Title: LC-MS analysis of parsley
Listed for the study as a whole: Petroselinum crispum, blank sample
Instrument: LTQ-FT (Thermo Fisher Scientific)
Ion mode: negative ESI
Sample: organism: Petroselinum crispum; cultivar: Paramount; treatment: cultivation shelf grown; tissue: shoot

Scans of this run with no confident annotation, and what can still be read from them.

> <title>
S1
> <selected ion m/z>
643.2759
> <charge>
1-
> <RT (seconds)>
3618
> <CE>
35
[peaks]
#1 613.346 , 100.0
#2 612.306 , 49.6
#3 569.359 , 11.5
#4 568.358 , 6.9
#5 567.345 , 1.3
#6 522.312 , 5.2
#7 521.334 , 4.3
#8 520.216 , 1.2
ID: Best ion formula, uncertain: C35H39N4O8-. A better scan would help confirm this. Much of the strong signal is not assigned to this ion.

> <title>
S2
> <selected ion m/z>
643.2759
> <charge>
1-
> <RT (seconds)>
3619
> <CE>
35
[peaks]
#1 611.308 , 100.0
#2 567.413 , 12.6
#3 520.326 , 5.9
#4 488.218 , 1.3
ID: Best ion formula, uncertain: C35H39N4O8-. A better scan would help confirm this. Much of the strong signal is not assigned to this ion.

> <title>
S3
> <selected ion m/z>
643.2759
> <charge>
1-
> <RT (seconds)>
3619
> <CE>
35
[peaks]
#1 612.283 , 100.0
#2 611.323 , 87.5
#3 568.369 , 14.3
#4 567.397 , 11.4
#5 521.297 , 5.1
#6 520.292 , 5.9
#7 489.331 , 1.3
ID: Best ion formula, uncertain: C35H39N4O8-. A better scan would help confirm this. Much of the strong signal is not assigned to this ion.
